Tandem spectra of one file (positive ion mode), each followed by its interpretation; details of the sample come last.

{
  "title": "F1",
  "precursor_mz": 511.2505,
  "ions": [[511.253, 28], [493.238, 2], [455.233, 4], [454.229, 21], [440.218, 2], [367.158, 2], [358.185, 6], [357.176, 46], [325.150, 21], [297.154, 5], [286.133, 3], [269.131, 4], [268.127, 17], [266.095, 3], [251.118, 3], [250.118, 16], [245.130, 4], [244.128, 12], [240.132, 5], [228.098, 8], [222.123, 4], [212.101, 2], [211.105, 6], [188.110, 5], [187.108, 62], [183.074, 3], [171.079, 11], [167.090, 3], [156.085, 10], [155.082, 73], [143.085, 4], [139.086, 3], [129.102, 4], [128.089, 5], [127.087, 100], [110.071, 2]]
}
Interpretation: [M+H]+ of C22H34N6O8; a weak lead is CC(NC(=O)C1CCCN1C(=O)CNC(=O)C1CC(O)CN1C(=O)C1CCCN1C(=O)CN)C(=O)O or something close to it. Likely class: Polypeptides. (p = 0.59). Eluted at 1.8 min.
Ranked candidates for C22H34N6O8 [M+H]+: CC(NC(=O)C1CCCN1C(=O)CNC(=O)C1CC(O)CN1C(=O)C1CCCN1C(=O)CN)C(=O)O 59% | other 41%

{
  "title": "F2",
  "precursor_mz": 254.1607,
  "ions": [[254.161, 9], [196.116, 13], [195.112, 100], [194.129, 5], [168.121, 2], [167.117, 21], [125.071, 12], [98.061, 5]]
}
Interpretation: [M+H]+ of C11H19N5O2; a weak lead is Verpacamide A, NC(N)=NCCCC1NC(=O)C2CCCN2C1=O or something close to it. Likely class: Carboxylic acids and derivatives. (p = 0.68). Eluted at 1.6 min.
Ranked candidates for C11H19N5O2 [M+H]+: Verpacamide A, NC(N)=NCCCC1NC(=O)C2CCCN2C1=O 68% | other 32%

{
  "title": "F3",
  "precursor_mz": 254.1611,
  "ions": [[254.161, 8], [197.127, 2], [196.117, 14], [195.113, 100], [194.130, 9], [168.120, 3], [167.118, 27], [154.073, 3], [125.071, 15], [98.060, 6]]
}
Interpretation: [M+H]+ of C11H19N5O2; a weak lead is Verpacamide A, NC(N)=NCCCC1NC(=O)C2CCCN2C1=O or something close to it. Likely class: Carboxylic acids and derivatives. (p = 0.58). Eluted at 1.3 min.
Ranked candidates for C11H19N5O2 [M+H]+: Verpacamide A, NC(N)=NCCCC1NC(=O)C2CCCN2C1=O 58% | other 42%

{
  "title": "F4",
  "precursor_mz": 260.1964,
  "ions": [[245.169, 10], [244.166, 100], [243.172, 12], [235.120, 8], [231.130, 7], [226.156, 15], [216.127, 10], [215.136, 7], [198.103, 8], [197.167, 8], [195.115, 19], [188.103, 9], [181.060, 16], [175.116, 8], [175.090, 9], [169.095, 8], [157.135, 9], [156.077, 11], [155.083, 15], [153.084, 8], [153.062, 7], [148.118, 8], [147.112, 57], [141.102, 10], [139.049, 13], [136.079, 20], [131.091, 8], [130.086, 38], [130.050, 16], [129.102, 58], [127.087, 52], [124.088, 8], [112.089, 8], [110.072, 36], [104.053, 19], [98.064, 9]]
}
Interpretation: Ion C12H26N3O3+, likely [M+H]+ of C12H25N3O3; structure open. (p = 0.78). Eluted at 1.2 min.

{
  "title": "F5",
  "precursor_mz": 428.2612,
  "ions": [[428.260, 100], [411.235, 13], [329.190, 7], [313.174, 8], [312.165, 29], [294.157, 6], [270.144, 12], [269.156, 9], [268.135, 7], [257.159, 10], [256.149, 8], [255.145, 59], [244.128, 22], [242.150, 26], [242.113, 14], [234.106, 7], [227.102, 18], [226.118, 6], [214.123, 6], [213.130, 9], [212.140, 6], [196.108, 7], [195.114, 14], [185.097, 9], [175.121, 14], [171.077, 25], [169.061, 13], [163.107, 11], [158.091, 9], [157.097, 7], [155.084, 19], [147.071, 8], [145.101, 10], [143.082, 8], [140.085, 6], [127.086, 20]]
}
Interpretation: Ion C18H34N7O5+, likely [M+H]+ of C18H33N7O5; structure open. Likely class: Polypeptides. (p = 0.85). Eluted at 1.2 min.

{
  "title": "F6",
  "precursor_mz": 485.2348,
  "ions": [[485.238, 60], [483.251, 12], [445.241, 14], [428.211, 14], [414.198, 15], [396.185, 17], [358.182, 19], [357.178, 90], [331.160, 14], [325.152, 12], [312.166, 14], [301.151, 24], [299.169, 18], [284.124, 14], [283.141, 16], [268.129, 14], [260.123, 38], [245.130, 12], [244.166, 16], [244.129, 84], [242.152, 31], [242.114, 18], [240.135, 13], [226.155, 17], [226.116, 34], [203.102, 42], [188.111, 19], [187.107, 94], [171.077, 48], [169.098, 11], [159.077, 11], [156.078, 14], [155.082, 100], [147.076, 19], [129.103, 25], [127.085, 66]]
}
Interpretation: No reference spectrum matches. No confident formula. By mass alone: 147.076 C5H11N2O3+, 129.103 C6H13N2O+. Eluted at 1.3 min.

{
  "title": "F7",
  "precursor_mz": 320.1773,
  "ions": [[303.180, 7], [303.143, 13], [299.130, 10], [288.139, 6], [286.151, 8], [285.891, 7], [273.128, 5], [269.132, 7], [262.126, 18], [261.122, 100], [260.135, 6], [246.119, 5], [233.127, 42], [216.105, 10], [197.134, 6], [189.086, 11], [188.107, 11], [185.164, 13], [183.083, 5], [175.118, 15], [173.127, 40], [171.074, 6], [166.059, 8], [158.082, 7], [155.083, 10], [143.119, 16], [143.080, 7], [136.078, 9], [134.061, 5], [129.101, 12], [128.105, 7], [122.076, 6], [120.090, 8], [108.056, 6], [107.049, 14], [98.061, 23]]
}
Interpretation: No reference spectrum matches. No confident formula. By mass alone: 143.119 C7H15N2O+, 98.061 C5H8NO+. Eluted at 1.9 min.

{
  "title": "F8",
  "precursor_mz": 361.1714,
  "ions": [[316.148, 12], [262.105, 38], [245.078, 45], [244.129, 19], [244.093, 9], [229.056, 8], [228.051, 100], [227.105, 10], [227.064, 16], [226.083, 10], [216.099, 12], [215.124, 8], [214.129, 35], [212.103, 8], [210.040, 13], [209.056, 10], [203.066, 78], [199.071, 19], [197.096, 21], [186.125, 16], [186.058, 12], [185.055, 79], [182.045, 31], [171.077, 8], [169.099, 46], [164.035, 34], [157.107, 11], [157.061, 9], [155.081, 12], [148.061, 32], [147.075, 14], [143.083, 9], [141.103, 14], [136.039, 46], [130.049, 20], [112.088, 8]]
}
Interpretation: Ion C14H25N4O7+, likely [M+H]+ of C14H24N4O7; structure open. (p = 0.84). Eluted at 1.2 min.
Ranked candidates for C14H24N4O7 [M+H]+: Val-Asn-Glu, CC(C)C(N)C(=O)NC(CC(N)=O)C(=O)NC(CCC(=O)O)C(=O)O 51% | Val-Asp-Gln, CC(C)C(N)C(=O)NC(CC(=O)O)C(=O)NC(CCC(N)=O)C(=O)O 6% | other 43%

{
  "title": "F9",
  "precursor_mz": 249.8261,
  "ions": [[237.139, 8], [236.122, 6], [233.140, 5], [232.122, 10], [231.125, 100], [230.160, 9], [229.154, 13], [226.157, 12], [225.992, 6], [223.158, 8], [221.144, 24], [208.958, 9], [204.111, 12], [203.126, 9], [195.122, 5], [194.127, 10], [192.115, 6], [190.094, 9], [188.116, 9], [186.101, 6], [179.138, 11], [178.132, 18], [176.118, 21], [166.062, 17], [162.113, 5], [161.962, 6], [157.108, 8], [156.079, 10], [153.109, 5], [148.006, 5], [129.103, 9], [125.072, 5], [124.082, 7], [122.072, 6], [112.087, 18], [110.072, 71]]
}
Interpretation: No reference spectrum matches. No confident formula. Eluted at 1.3 min.

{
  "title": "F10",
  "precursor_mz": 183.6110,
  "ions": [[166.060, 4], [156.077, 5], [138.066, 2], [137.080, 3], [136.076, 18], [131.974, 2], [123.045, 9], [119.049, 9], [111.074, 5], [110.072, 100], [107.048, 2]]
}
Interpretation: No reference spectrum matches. No confident formula. Eluted at 1.7 min.

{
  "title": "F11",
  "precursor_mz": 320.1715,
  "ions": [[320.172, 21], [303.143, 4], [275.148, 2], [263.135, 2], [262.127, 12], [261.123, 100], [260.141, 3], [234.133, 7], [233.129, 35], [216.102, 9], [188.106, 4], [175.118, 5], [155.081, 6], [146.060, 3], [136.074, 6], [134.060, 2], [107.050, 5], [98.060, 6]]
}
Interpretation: [M+H]+ of C15H21N5O3; a weak lead is N=C(N)NCCCC1NC(=O)C(Cc2ccc(O)cc2)NC1=O or something close to it. (p = 0.67). Eluted at 1.7 min.
Ranked candidates for C15H21N5O3 [M+H]+: N=C(N)NCCCC1NC(=O)C(Cc2ccc(O)cc2)NC1=O 67% | other 33%

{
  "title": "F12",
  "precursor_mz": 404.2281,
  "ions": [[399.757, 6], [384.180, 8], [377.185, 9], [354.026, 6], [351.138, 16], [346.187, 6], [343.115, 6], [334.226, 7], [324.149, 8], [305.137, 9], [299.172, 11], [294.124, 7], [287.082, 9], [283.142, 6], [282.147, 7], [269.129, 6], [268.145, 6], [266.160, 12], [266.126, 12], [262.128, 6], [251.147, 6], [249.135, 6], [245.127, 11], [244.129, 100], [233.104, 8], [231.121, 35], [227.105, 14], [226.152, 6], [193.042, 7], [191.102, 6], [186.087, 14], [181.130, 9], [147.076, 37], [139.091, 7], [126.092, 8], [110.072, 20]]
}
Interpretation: Ion formula probably C20H30N5O4+. (p = 0.56). Eluted at 2.0 min.

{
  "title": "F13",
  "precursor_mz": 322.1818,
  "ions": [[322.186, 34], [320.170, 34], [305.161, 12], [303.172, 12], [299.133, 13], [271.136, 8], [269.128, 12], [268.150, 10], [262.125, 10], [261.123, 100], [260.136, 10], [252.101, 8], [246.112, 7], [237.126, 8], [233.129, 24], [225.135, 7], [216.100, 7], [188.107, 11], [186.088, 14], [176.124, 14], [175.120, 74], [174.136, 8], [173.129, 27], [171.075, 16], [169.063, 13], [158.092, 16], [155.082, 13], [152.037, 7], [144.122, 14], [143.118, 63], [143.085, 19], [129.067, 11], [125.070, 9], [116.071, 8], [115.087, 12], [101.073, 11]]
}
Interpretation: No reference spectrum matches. No confident formula. By mass alone: 143.085 C11H11+, 116.071 C5H10NO2+, 115.087 C5H11N2O+. Eluted at 1.9 min.

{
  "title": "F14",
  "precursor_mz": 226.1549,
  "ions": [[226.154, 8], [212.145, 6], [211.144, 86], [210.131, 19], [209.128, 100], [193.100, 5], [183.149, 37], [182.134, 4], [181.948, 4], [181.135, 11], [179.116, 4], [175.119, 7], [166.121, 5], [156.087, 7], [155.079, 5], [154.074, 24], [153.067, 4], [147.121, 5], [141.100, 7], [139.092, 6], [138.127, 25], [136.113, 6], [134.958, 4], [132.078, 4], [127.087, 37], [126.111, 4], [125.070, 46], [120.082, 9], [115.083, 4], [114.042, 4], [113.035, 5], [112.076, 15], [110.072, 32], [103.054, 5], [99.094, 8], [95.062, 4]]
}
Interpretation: Ion formula probably C11H20N3O2+. A better scan would help confirm this. (p = 0.83). Eluted at 1.6 min.

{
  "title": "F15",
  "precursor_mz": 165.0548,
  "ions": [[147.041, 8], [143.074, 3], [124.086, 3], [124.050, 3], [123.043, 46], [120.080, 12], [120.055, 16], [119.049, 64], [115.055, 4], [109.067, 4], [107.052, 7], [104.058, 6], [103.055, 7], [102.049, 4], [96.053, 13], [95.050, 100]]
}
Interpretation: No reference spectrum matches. No confident formula. Precursor loses C2H2O to 123.043, CH2O2 to 119.049. By mass alone: 103.055 C8H7+. Eluted at 1.6 min.

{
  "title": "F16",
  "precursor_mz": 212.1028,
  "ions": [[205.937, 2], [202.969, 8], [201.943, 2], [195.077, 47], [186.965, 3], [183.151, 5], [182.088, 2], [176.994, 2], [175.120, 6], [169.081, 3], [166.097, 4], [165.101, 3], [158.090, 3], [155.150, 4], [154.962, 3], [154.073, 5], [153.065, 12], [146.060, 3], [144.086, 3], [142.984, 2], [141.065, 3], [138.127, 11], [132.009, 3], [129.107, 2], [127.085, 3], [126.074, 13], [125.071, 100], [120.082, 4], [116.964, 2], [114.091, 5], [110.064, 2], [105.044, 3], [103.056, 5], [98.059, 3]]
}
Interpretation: Ion formula probably C9H14N3O3+. This spectrum alone may not be enough to confirm it. (p = 0.84). Eluted at 1.9 min.

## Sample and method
Source: Cutibacterium acnes
MS platform: maXis
Preparation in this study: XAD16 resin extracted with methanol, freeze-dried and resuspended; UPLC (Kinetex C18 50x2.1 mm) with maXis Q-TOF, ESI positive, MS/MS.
Treatment: monoculture
Method: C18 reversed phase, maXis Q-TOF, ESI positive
Strain: KPA171202
Material: culture XAD16 extract
Setting: anaerobic
Medium: BHI with XAD16
Extract: methanol-water (4:1)
Data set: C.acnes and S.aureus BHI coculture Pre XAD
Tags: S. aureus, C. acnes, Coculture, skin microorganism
